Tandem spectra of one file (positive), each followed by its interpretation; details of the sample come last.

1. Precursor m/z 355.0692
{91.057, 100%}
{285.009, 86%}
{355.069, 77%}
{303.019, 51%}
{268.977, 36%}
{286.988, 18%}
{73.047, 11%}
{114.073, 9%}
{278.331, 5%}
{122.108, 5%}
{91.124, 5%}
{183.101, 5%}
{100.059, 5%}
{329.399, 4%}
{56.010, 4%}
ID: Reads as siloxane background ion. A better scan would help confirm this. Confidence 0.93. Retention time: 17 s.

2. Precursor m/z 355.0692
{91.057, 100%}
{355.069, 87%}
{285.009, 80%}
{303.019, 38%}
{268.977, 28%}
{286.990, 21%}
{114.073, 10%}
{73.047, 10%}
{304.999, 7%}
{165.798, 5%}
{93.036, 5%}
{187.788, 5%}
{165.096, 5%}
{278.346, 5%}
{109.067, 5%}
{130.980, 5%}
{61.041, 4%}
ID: Reads as siloxane background ion. A better scan would help confirm this. Confidence 0.93. Retention time: 5 s.

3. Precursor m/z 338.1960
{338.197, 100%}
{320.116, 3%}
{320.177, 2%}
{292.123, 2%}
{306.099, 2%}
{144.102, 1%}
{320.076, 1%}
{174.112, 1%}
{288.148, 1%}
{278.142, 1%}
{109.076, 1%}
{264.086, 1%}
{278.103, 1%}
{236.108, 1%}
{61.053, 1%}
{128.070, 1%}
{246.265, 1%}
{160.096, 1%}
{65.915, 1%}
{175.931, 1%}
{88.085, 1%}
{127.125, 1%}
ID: Tentative composition C18H28NO5+. This ion alone may not settle the call. Retention time: 43 s.

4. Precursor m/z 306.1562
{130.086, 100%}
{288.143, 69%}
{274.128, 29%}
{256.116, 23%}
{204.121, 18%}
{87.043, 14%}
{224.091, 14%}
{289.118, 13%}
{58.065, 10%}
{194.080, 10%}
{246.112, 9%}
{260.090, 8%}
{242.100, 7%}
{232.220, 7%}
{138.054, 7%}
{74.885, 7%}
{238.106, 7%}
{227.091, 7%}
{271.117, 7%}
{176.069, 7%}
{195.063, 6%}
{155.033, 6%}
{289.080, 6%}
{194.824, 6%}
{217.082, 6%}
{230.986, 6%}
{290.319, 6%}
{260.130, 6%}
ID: Low-mass fragments fit 130.086 C6H12NO2+, 87.043 C4H7O2+, 58.065 C3H8N+. No formula scored well. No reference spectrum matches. Retention time: 59 s.

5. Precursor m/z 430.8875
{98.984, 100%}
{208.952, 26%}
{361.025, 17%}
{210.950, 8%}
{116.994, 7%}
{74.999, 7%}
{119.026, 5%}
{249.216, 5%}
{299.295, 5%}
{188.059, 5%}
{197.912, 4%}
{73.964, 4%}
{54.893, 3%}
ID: Reads as inorganic or metal-containing ion. Confidence 0.80. Retention time: 10 s.

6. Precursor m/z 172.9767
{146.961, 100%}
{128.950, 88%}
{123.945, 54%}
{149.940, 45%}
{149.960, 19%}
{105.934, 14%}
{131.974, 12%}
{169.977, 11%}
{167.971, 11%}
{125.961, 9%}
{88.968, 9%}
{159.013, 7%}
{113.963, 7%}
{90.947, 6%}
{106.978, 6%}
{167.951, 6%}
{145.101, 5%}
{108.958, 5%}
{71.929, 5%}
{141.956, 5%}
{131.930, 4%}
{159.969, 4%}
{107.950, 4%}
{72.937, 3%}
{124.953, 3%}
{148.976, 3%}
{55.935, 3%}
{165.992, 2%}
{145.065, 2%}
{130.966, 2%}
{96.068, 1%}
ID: Reads as inorganic or metal-containing ion. Confidence 0.80. Retention time: 49 s.

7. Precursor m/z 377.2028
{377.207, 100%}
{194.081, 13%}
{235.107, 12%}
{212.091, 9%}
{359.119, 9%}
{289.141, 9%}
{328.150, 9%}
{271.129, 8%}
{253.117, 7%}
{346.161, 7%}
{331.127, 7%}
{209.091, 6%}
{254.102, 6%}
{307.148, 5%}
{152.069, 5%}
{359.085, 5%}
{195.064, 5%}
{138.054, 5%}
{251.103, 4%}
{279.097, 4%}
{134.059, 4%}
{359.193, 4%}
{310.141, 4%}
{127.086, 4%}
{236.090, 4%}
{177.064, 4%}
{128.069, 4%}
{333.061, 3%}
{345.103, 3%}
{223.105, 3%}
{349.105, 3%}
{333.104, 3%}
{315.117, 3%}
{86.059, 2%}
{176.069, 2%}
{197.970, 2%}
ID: Low-mass fragments fit 127.086 C6H11N2O+. Formula candidates: C15H29N4O7+ 0.09. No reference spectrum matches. Retention time: 56 s.

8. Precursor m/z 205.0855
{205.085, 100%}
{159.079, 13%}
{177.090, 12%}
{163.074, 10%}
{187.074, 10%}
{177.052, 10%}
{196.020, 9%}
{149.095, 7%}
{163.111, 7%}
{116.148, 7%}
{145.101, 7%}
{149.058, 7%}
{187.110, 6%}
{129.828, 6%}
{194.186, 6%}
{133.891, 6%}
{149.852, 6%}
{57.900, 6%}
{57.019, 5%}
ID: Tentative composition C12H13O3+. Retention time: 9 s.

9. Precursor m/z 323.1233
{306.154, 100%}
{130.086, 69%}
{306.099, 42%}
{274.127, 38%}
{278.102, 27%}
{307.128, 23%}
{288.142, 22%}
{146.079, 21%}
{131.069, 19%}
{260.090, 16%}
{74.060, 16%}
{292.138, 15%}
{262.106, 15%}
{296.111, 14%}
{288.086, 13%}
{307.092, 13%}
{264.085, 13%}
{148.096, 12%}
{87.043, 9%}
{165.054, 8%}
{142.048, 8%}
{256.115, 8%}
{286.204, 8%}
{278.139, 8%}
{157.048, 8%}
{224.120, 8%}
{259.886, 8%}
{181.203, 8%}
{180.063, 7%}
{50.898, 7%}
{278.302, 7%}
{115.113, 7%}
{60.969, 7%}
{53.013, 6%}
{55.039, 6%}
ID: Composition C15H19N2O6+; not identified further. A better scan would help confirm this. Retention time: 57 s.

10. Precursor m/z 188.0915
{188.092, 100%} (precursor)
{168.057, 24%}
{128.070, 17%} (C6H10NO2+ (C2H4O2 lost))
{146.081, 16%} (C6H12NO3+ (C2H2O lost))
{142.086, 12%} (C7H12NO2+ (CH2O2 lost))
{170.081, 11%} (C8H12NO3+ (H2O lost))
{164.960, 11%}
{112.075, 8%} (C6H10NO+ (C2H4O3 lost))
{160.075, 8%}
{140.061, 7%}
{144.102, 6%} (C7H14NO2+ (CO2 lost))
{114.090, 6%} (C6H12NO+ (C2H2O3 lost))
{100.076, 6%} (C5H10NO+ (C3H4O3 lost))
{126.054, 5%} (C6H8NO2+ (C2H6O2 lost))
{121.039, 4%}
{125.827, 4%}
{114.054, 4%} (C5H8NO2+ (C3H6O2 lost))
{98.059, 4%} (C5H8NO+ (C3H6O3 lost))
{58.964, 3%}
ID: Ion C8H14NO4+, likely [M+H]+ of C8H13NO4; structure open. Confidence 0.78. Retention time: 45 s.

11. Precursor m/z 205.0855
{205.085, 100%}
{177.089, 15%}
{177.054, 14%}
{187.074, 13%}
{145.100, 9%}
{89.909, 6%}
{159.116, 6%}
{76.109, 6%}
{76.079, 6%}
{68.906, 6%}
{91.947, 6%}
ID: Tentative composition C12H13O3+. Retention time: 21 s.

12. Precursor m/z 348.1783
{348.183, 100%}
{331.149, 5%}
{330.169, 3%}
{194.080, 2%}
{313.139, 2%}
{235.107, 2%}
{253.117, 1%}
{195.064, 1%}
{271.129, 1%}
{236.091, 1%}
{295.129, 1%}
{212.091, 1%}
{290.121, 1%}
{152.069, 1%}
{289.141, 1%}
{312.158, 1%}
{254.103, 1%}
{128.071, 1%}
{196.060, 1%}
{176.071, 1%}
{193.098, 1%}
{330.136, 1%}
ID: Mass differences fit 2 H2O to 312.158. Low-mass fragments fit 128.071 C6H10NO2+. No formula scored well. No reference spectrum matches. Retention time: 37 s.

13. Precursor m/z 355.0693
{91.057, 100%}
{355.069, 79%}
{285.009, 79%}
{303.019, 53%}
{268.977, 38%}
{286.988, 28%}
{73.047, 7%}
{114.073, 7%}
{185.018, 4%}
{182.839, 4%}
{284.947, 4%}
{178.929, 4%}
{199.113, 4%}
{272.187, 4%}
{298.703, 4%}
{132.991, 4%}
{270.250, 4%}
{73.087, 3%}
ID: Reads as siloxane background ion. A better scan would help confirm this. Confidence 0.93. Retention time: 30 s.

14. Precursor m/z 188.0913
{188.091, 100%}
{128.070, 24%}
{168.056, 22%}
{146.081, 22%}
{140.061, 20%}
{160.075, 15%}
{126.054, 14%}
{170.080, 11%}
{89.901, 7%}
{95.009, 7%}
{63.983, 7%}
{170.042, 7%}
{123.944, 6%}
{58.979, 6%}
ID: Ion C8H14NO4+, likely [M+H]+ of C8H13NO4; structure open. Retention time: 48 s.

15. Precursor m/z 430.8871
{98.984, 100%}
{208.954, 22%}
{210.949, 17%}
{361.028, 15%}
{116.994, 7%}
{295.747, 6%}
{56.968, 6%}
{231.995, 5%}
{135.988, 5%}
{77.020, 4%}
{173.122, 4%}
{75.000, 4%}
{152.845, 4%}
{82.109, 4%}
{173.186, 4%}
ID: Reads as inorganic or metal-containing ion. Confidence 0.80. Retention time: 18 s.

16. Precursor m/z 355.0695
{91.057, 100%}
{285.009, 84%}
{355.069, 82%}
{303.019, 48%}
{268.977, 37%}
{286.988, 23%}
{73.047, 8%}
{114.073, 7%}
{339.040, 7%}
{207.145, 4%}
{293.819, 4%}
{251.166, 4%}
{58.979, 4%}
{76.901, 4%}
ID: Reads as siloxane background ion. A better scan would help confirm this. Confidence 0.93. Retention time: 19 s.

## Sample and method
Source given for the study: environmental samples
Mass spectrometer: Q Exactive
Setting: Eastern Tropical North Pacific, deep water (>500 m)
Material: deep seawater dissolved organic matter
Data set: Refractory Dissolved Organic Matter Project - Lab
Tags: dissolved organic matter
Repository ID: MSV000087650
